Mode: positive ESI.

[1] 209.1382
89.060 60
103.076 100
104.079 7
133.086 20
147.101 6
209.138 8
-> [M+H]+ of C9H20O5; a weak lead is COCCOCCOCCOCCO or something close to it. Class: Organooxygen compounds. RT 1.3 min.
Peak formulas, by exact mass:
  89.060 = C4H9O2+
  103.076 = C5H11O2+
  147.101 = C7H15O3+ (loss of C2H6O2)
  209.138 = C9H21O5+ precursor
Possible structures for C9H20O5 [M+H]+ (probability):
  COCCOCCOCCOCCO 49%
  other 51%

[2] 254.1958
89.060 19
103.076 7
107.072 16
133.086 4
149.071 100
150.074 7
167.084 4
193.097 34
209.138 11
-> Best ion formula, uncertain: C11H28NO5+. A better scan would help confirm this. Much of the strong signal is not assigned to this ion. RT 1.3 min.

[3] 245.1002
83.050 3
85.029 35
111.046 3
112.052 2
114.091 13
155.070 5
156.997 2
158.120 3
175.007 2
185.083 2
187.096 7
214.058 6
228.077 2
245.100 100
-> Precursor loses CH5N to 214.058. Candidate ion formulas, none certain: C10H14N4NaO2+, score 0.11. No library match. RT 1.3 min.

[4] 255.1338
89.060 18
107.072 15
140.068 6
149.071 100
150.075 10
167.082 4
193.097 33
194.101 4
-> [M+H]+ of C12H18N2O4; a weak lead is Cc1ccc(NC(=O)OCCOCCO)cc1N or something close to it. Class: Benzene and substituted derivatives. RT 1.4 min.
Peak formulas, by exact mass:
  89.060 = C4H9O2+
  149.071 = C8H9N2O+
  167.082 = C8H11N2O2+ (loss of C4H8O2)
  193.097 = C10H13N2O2+ (loss of C2H6O2)
Possible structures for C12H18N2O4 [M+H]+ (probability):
  Cc1ccc(NC(=O)OCCOCCO)cc1N 39%
  Cc1ccc(N)cc1NC(=O)OCCOCCO 21%
  Cc1c(N)cccc1NC(=O)OCCOCCO 15%
  other 25%

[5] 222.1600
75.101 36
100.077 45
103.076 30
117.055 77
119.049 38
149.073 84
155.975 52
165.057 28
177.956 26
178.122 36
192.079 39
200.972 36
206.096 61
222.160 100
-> Likely formula C12H19N3O ([M+H]+, ion C12H20N3O+). Much of the strong signal is not assigned to this ion. RT 1.4 min.

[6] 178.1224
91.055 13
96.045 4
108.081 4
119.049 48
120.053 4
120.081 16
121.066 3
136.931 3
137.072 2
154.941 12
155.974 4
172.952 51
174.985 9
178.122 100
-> Composition C11H16NO+; not identified further. RT 1.4 min.
Peak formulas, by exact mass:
  91.055 = C7H7+ (loss of C4H9NO)
  96.045 = C5H6NO+ (loss of C6H10)
  108.081 = C7H10N+ (loss of C4H6O)
  119.049 = C8H7O+ (loss of C3H9N)
  120.081 = C8H10N+ (loss of C3H6O)
  178.122 = C11H16NO+ precursor
Possible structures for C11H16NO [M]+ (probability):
  trimethyl(phenacyl)azanium, C[N+](C)(C)CC(=O)c1ccccc1 27%
  other 73%

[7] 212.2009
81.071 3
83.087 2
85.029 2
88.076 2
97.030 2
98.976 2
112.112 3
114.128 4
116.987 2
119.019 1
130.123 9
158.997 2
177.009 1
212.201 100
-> Likely formula C13H25NO ([M+H]+, ion C13H26NO+). RT 1.4 min.

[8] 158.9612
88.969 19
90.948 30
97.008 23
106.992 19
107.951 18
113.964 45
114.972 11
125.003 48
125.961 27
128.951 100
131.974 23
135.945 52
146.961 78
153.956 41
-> Reads as inorganic or metal-containing ion. RT 1.4 min.

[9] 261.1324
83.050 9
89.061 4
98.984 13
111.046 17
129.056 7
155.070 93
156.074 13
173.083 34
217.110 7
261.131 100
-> Reads as magnesium adduct ion (MgC12H19N3O2+). RT 1.4 min.

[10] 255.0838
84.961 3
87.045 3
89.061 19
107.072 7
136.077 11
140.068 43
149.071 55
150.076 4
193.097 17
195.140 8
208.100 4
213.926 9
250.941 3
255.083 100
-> Best ion formula, uncertain: C10H16NaO6+. This ion alone may not settle the call. Much of the strong signal is not assigned to this ion. RT 1.5 min.

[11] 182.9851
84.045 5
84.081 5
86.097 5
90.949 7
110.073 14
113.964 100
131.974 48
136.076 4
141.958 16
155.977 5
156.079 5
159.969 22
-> Reads as inorganic or metal-containing ion. RT 1.5 min.

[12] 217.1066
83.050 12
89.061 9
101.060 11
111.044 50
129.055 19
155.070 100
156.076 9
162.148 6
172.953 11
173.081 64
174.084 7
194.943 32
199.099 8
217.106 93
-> Candidate ion formulas, none certain: C10H17O5+, score 0.93. The first would be C10H16O5 as [M+H]+. Under C10H17O5+: main product ions: 129.055 C6H9O3+, 111.044 C6H7O2+, 101.060 C5H9O2+, 83.050 C5H7O+. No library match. RT 1.5 min.

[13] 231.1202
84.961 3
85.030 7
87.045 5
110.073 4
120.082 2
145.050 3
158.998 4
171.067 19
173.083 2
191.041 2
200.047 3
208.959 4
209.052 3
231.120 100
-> Best ion formula, uncertain: C9H20NaO5+. A better scan would help confirm this. RT 1.5 min.

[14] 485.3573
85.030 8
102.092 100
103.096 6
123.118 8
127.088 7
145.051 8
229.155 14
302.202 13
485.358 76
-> Likely formula C26H48N2O6 ([M+H]+, ion C26H49N2O6+). A better scan would help confirm this. RT 1.5 min.
Peak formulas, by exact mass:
  102.092 = C5H12NO+
  229.155 = C11H21N2O3+
  485.358 = C26H49N2O6+ precursor
Possible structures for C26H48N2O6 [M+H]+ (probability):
  CC1(C)CC(OC(=O)CCC(=O)OC2CC(C)(C)N(CCO)C(C)(C)C2)CC(C)(C)N1CCO 40%
  CC(O)N1C(C)(C)CC(OC(=O)CCC(=O)OC2CC(C)(C)N(C(C)O)C(C)(C)C2)CC1(C)C 15%
  CCON1C(C)(C)CC(OC(=O)CCC(=O)OC2CC(C)(C)N(OCC)C(C)(C)C2)CC1(C)C 12%
  CC1(C)CC(C(CC(=O)O)(C(=O)O)C2CC(C)(C)N(CCO)C(C)(C)C2)CC(C)(C)N1CCO 4%
  other 29%

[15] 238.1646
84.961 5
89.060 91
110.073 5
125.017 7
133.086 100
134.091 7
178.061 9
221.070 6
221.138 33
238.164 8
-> [M+NH4]+ of C10H20O5; best candidate, uncertain: 15-Crown-5, C1COCCOCCOCCOCCO1. RT 1.5 min.
Peak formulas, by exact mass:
  89.060 = C4H9O2+
  221.138 = C10H21O5+ (loss of NH3)
  238.164 = C10H24NO5+ precursor
Possible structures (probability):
  15-Crown-5, C1COCCOCCOCCOCCO1 as [M+NH4]+ 59%
  2-[2-[2-[2-(2-aminoethoxy)ethoxy]ethoxy]ethoxy]ethanol, NCCOCCOCCOCCOCCO as [M+H]+ 5%
  other 36%

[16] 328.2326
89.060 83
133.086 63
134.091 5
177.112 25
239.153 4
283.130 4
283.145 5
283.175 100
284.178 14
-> [M+NH4]+ of C14H30O7; best candidate, uncertain: CCOCCOCCOCCOCCOCCOCCO. Class: Organooxygen compounds. RT 1.5 min.
Peak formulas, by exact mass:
  89.060 = C4H9O2+
  177.112 = C8H17O4+
  283.175 = C12H27O7+ (loss of C2H7N)
Possible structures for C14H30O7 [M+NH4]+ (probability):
  CCOCCOCCOCCOCCOCCOCCO 62%
  other 38%

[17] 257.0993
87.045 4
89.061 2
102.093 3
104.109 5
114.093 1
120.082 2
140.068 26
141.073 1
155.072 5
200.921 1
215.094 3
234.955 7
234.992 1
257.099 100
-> Composition C10H18NaO6+; not identified further. This ion alone may not settle the call. RT 1.6 min.

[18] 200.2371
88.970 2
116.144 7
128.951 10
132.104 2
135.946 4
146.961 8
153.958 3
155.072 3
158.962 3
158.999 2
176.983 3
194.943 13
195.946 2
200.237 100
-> Composition C13H30N+; not identified further. A better scan would help confirm this. RT 1.6 min.

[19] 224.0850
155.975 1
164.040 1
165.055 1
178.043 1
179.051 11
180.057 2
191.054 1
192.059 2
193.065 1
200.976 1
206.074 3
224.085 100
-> Reads as calcium adduct ion (CaC8H21O2Cl+). RT 1.7 min.

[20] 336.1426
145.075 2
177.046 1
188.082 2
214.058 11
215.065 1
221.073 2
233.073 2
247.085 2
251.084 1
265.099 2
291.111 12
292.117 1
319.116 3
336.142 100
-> Best ion formula, uncertain: C16H19N5NaO2+. A better scan would help confirm this. RT 1.7 min.
Peak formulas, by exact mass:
  188.082 = C10H10N3O+
  214.058 = C9H9N3NaO2+
  247.085 = C14H12N2NaO+ (loss of C2H7N3O)
  319.116 = C16H16N4NaO2+ (loss of NH3)
  336.142 = C16H19N5NaO2+ precursor

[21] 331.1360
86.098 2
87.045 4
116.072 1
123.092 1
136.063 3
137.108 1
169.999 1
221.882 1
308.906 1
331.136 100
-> Low-mass fragments fit 123.092 C7H11N2+. Formula: undetermined. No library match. RT 1.7 min.

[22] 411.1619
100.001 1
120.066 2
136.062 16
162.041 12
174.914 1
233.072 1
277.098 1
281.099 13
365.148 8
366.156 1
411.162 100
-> Best ion formula, uncertain: C18H28NaO9+. This ion alone may not settle the call. RT 1.8 min.

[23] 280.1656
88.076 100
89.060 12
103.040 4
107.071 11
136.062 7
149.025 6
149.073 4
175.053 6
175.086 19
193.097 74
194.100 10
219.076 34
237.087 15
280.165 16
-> Best ion formula, uncertain: C14H22N3O3+. RT 1.8 min.
Peak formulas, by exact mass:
  88.076 = C4H10NO+
  107.071 = C4H11O3+
  175.086 = C10H11N2O+
  193.097 = C10H13N2O2+ (loss of C4H9NO)
  280.165 = C14H22N3O3+ precursor

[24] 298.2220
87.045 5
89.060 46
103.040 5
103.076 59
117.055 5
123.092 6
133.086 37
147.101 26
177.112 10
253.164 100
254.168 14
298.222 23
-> Best ion formula, uncertain: C13H32NO6+. RT 1.8 min.
Peak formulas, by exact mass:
  87.045 = C4H7O2+
  89.060 = C4H9O2+
  103.076 = C5H11O2+
  117.055 = C5H9O3+
  147.101 = C7H15O3+
  253.164 = C11H25O6+ (loss of C2H7N)
  298.222 = C13H32NO6+ precursor

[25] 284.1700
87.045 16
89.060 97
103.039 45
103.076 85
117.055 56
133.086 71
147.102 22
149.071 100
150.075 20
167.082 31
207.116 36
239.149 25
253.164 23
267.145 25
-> Likely formula C11H22O7 ([M+NH4]+, ion C11H26NO7+). RT 1.8 min.
Peak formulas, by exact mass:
  89.060 = C4H9O2+
  103.039 = C4H7O3+
  103.076 = C5H11O2+
  117.055 = C5H9O3+
  147.102 = C7H15O3+
  239.149 = C10H23O6+ (loss of CH3NO)
  267.145 = C11H23O7+ (loss of NH3)
Possible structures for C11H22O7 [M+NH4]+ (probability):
  O=COCCOCCOCCOCCOCCO (in silico) 18%
  other 82%

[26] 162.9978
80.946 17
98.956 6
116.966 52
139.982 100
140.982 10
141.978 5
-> Reads as inorganic or metal-containing ion. RT 1.8 min.

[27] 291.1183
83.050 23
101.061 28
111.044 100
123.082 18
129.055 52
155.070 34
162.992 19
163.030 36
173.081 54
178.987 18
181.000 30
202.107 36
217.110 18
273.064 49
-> Low-mass fragments fit 111.044 C6H7O2+, 83.050 C5H7O+. Candidate ion formulas, none certain: C11H19N2O7+, score 0.30. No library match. RT 1.8 min.

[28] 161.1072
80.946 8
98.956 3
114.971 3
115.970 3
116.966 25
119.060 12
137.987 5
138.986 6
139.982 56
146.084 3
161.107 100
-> Best ion formula, uncertain: C10H13N2+. The call may need more than this one scan. RT 1.8 min.

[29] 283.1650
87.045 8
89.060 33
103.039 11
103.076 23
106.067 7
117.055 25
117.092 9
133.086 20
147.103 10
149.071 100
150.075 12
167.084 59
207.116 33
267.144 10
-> Likely formula C14H22N2O4 ([M+H]+, ion C14H23N2O4+). Class: Benzene and substituted derivatives. A better scan would help confirm this. RT 1.8 min.
Peak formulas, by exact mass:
  87.045 = C4H7O2+
  103.039 = C4H7O3+
  103.076 = C5H11O2+
  117.055 = C5H9O3+
  149.071 = C8H9N2O+

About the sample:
Sample origin: Homo sapiens
Mass spectrometer: Q Exactive
Study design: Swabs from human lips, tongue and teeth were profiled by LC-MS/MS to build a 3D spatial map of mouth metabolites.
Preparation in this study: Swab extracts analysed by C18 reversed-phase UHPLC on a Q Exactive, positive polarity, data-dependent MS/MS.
Method: C18 RP-UHPLC, Q Exactive, positive mode
Material: mouth swab
Project: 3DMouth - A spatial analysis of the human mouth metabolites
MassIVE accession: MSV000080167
